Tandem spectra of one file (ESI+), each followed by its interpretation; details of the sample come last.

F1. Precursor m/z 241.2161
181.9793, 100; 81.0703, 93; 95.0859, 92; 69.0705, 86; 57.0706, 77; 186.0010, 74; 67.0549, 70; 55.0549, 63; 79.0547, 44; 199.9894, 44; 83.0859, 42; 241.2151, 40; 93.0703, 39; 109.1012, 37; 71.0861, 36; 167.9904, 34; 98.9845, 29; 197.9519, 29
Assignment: Small ions: 109.1012 C8H13+, 95.0859 C7H11+, 83.0859 C6H11+, 81.0703 C6H9+, 71.0861 C5H11+, 69.0705 C5H9+, 67.0549 C5H7+, 57.0706 C4H9+, 55.0549 C4H7+. No formula scored well. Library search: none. RT 1.7 min.

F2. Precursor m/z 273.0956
148.0037, 100; 273.0964, 93 <C11H14N4NaO3+ precursor>; 140.0681, 74 <C5H11NNaO2+>; 121.0286, 31 <C7H5O2+>; 95.0858, 28 <C7H11+>; 81.0704, 24 <C6H9+>; 67.0549, 23 <C5H7+>; 70.0657, 23 <C4H8N+>; 69.0705, 22 <C5H9+>; 84.9602, 20; 167.9905, 18; 197.9519, 18; 57.0706, 18 <C4H9+>; 109.1014, 17 <C8H13+>; 84.0812, 17 <C5H10N+>; 256.8998, 15; 74.0970, 15; 181.9797, 15
Assignment: Best ion formula, uncertain: C11H14N4NaO3+. This ion alone may not settle the call. RT 1.7 min.

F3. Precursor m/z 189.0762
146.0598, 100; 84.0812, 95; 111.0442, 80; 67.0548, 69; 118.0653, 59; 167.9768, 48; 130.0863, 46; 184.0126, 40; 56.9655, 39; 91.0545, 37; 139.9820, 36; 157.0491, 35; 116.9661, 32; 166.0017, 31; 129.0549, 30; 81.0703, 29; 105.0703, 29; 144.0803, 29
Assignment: Losses from the precursor: C2H4O2 to 129.0549. Small ions: 129.0549 C6H9O3+, 118.0653 C8H8N+, 111.0442 C6H7O2+, 84.0812 C5H10N+, 81.0703 C6H9+, 67.0548 C5H7+. Commonly read as 84.0812 (lysine or pipecolate immonium), though other structures fit. No formula scored well. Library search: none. RT 1.7 min.

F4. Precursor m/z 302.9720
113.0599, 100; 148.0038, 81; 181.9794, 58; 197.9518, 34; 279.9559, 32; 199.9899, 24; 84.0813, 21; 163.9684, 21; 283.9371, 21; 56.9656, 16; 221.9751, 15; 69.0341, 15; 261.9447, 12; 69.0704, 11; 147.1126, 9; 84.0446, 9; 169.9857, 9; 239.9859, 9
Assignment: Small ions: 84.0813 C5H10N+, 84.0446 C4H6NO+, 69.0704 C5H9+, 69.0341 C4H5O+. Commonly read as 84.0813 (lysine or pipecolate immonium), though other structures fit. No formula scored well. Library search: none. RT 1.7 min.

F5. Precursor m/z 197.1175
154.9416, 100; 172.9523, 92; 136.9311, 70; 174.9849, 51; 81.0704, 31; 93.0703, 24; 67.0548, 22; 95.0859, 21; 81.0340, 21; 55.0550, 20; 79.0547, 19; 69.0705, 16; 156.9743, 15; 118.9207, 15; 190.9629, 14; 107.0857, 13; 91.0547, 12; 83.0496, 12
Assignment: Best ion formula, uncertain: C11H17O3+. This ion alone may not settle the call. Much of the strong signal is not assigned to this ion. RT 1.7 min.

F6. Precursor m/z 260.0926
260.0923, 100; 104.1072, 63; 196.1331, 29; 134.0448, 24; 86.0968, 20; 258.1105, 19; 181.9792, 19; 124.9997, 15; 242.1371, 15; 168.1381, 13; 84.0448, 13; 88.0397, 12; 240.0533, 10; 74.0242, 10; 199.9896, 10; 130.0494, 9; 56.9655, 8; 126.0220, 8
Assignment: Small ions: 104.1072 C5H14NO+, 88.0397 C3H6NO2+, 84.0448 C4H6NO+, 74.0242 C2H4NO2+. Commonly read as 104.1072 (choline), 84.0448 (glutamate or glutamine fragment), though other structures fit. No formula scored well. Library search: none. RT 1.7 min.

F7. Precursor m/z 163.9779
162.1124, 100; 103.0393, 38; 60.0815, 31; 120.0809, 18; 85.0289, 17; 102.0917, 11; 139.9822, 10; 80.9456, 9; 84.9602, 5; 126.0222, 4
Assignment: Best ion formula, uncertain: C2H7KNO3S+. This ion alone may not settle the call. Much of the strong signal is not assigned to this ion. RT 1.8 min.

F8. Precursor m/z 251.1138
126.0220, 100; 137.0458, 83 <C5H5N4O+>; 251.1130, 40 <C11H15N4O3+ precursor>; 118.0864, 27 <C5H12NO2+>; 108.0116, 10; 69.0705, 9 <C5H9+>; 97.0652, 8 <C6H9O+>; 95.0860, 5 <C7H11+>; 81.0704, 5 <C6H9+>; 67.0549, 5 <C5H7+>; 79.0548, 4 <C6H7+>; 138.0498, 4; 181.9801, 3
Assignment: Best ion formula, uncertain: C11H15N4O3+. This scan alone may not settle the call. RT 1.8 min.

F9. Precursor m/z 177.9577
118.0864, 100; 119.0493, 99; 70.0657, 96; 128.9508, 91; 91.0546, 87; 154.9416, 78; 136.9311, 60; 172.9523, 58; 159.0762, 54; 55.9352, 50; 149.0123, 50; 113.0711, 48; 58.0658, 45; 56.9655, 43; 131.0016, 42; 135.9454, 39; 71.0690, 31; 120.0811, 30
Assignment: No formula scored well. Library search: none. RT 1.8 min.

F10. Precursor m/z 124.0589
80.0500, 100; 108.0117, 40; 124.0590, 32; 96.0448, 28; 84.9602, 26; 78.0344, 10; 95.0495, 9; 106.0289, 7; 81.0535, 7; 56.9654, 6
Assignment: No formula scored well. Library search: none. RT 1.8 min.

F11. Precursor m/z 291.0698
159.0276, 100 <C5H4N4NaO+>; 118.0863, 30; 169.9856, 20; 291.0692, 18 <C10H12N4NaO5+ precursor>; 70.0657, 17 <C4H8N+>; 84.0449, 16 <C4H6NO+>; 181.9794, 13; 130.0501, 10 <C5H8NO3+>; 175.1190, 9; 137.0456, 6; 121.0284, 6 <C7H5O2+>; 67.0549, 6 <C5H7+>; 268.8900, 6; 116.0707, 6 <C5H10NO2+>; 95.0859, 6 <C7H11+>; 250.8808, 5; 81.0338, 5 <C5H5O+>; 267.8827, 5
Assignment: [M+Na]+ of C10H12N4O5; a weak lead is Inosine, O=c1nc[nH]c2c1ncn2C1OC(CO)C(O)C1O or something close to it. Class: Purine nucleosides. RT 1.8 min.
Possible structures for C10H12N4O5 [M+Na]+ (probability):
- 15% Inosine, O=c1nc[nH]c2c1ncn2C1OC(CO)C(O)C1O
- 5% O=C1N=CN=C2C1C=NN2C1OC(CO)C(O)C1O
- 80% none of these

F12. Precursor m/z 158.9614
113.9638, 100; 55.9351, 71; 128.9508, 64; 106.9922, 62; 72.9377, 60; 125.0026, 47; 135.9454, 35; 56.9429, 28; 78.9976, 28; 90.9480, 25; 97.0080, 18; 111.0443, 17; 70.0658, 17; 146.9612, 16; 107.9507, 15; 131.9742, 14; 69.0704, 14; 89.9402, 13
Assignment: Reads as inorganic or metal-containing ion. RT 1.8 min.

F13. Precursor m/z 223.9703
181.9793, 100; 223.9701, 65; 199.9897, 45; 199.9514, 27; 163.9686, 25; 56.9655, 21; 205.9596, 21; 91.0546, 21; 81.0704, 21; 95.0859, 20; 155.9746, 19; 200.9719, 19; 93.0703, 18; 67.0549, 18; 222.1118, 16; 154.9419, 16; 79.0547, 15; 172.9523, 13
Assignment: Losses from the precursor: H2O to 205.9596. No formula scored well. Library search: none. RT 1.8 min.

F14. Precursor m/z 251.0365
126.0220, 100 <C2H8NO3S+>; 137.0458, 80 <C4H9O5+>; 118.0864, 34; 108.0116, 11 <C2H6NO2S+>; 69.0705, 9; 97.0652, 9; 81.0704, 6; 67.0550, 5; 95.0859, 5; 138.0497, 4; 79.0548, 4; 136.0617, 3; 93.0703, 3; 57.0707, 3; 55.0549, 3
Assignment: [2M+H]+ of C2H7NO3S; best candidate, uncertain: Taurine, NCCS(=O)(=O)O. This ion alone may not settle the call. RT 1.8 min.

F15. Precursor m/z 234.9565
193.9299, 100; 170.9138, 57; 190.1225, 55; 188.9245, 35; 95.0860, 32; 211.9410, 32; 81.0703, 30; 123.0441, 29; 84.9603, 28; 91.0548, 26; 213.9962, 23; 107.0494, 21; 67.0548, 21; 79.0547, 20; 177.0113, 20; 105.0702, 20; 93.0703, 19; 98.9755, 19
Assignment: Likely iron adduct ion: FeC5H8N2O3Cl+. This scan alone may not settle the call. RT 1.8 min.

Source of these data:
Organism: Mus musculus
Mass spectrometer: Q Exactive
Run details: latitude and longitude as deposited: 35.19 N, 97.44 W; material: heart slices; method: C8 column, positive mode, Q Exactive; extract: methanol-water (1:1); treatment: carnitine
Title: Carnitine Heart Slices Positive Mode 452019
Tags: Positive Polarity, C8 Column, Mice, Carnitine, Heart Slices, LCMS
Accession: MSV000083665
